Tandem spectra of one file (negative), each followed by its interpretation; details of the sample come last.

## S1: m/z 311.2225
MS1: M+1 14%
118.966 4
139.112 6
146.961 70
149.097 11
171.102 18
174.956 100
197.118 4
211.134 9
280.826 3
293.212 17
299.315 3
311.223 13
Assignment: Ion formula probably C18H31O4-. Much of the strong signal is not assigned to this ion. RT = 5.6 min Collision energy 30.

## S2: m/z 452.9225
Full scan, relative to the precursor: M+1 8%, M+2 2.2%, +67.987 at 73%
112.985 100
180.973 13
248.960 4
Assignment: Likely salt cluster ion: C7H7O14Na6-. (p = 0.96). RT = 5.6 min Collision energy 30.

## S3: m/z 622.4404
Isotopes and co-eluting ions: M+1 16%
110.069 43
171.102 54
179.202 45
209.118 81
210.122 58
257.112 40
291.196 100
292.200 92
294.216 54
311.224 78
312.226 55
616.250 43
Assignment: Ion formula probably C36H61O8-. What was isolated is the M+1 isotope of that ion. RT = 5.6 min Collision energy 30.

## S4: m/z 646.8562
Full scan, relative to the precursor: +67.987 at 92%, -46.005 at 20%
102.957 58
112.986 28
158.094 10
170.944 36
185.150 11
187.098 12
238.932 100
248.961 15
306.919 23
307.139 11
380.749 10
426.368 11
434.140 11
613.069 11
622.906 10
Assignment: Likely inorganic or metal-containing ion. (p = 0.80). RT = 5.6 min Collision energy 30.

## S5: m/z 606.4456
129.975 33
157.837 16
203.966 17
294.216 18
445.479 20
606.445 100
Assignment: Ion formula probably C36H61O7-. What was isolated is the M+1 isotope of that ion. RT = 5.6 min Collision energy 30.

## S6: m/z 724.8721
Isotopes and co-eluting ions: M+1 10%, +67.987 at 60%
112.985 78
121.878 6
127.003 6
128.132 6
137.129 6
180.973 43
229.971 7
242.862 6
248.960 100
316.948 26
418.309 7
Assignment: Likely salt cluster ion: C11H7O18F6Na8-. (p = 0.87). RT = 5.6 min Collision energy 30.

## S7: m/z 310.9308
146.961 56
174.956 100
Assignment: Likely inorganic or metal-containing ion. (p = 0.80) The spectrum may be mixed. RT = 5.6 min Collision energy 30.

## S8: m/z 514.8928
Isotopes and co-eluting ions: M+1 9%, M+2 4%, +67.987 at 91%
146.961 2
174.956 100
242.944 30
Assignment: Likely inorganic or metal-containing ion. This scan alone may not settle the call. (p = 0.78). RT = 5.6 min Collision energy 30.

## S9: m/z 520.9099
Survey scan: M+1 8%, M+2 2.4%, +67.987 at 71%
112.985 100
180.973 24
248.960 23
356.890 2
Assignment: Likely inorganic or metal-containing ion. (p = 0.80). RT = 5.6 min Collision energy 30.

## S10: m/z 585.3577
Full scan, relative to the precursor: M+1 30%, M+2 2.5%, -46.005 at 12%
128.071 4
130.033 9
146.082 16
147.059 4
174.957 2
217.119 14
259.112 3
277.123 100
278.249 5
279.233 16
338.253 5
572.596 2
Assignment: Ion formula probably C30H53N2O7S-. (p = 0.63). RT = 5.6 min Collision energy 30.
Peaks:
- 130.033: C5H8NOS-
- 146.082: C6H12NO3-
- 217.119: C9H17N2O4-
- 278.249: C18H32NO-
- 279.233: C18H31O2-

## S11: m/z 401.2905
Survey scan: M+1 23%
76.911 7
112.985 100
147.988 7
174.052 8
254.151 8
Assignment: Ion formula probably C22H41O6-. Much of the strong signal is not assigned to this ion. RT = 5.6 min Collision energy 30.

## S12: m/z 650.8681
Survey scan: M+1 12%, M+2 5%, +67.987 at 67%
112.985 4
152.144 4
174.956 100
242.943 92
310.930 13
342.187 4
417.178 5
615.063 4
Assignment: Likely inorganic or metal-containing ion. This scan alone may not settle the call. (p = 0.78). RT = 5.6 min Collision energy 30.

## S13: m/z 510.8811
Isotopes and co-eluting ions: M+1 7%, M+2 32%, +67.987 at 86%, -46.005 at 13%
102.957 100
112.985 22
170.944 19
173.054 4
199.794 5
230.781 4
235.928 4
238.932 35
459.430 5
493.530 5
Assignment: Likely inorganic or metal-containing ion. (p = 0.80). RT = 5.6 min Collision energy 30.

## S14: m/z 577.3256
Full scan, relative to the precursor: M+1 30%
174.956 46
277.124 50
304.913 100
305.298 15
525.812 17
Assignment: Ion formula probably C29H52ClN2O5S-. What was isolated is the M+2 isotope of that ion. RT = 5.6 min Collision energy 30.

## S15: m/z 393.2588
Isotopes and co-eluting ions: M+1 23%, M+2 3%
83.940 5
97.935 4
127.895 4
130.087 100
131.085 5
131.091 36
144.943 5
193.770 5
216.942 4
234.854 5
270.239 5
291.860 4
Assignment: Tentative formulas, best first: C22H37N2O2S- 0.44. RT = 5.6 min Collision energy 30.

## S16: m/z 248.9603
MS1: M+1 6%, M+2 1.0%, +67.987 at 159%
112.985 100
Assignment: Likely inorganic or metal-containing ion. (p = 0.65). RT = 5.6 min Collision energy 30.

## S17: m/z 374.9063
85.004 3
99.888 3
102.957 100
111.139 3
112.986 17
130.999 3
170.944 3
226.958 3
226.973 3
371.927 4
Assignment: Likely salt cluster ion: C5H5O10ClNa5-. (p = 0.97) The spectrum may be mixed. RT = 5.6 min Collision energy 30.

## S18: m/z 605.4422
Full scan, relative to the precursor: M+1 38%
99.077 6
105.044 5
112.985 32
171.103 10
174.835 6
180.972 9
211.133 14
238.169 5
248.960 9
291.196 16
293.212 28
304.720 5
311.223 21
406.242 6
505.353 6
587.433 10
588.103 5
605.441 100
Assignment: Ion formula probably C36H61O7-. This scan alone may not settle the call. (p = 0.78). RT = 5.6 min Collision energy 30.
Peaks:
- 171.103: C9H15O3-
- 211.133: C12H19O3-
- 291.196: C18H27O3-
- 293.212: C18H29O3-
- 311.223: C18H31O4-
- 505.353: C30H49O6-
- 587.433: C36H59O6-
- 605.441: C36H61O7- (precursor)

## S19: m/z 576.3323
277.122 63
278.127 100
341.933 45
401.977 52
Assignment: Likely formula C29H52N2O5S ([M+Cl]-, ion C29H52ClN2O5S-). What was isolated is the M+1 isotope of that ion. (p = 0.71). RT = 5.6 min Collision energy 30.

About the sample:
Sample origin: Helicoverpa armigera
Mass spectrometer: Thermo Fusion Tribrid Orbitrap
Study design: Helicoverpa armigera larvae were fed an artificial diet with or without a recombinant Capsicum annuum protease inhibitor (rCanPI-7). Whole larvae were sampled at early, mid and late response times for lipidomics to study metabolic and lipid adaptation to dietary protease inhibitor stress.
Sample: method: negative mode; time: early response (0.5-6 h); treatment: artificial diet with rCanPI-7 protease inhibitor; material: whole larvae; medium: artificial diet
Dataset: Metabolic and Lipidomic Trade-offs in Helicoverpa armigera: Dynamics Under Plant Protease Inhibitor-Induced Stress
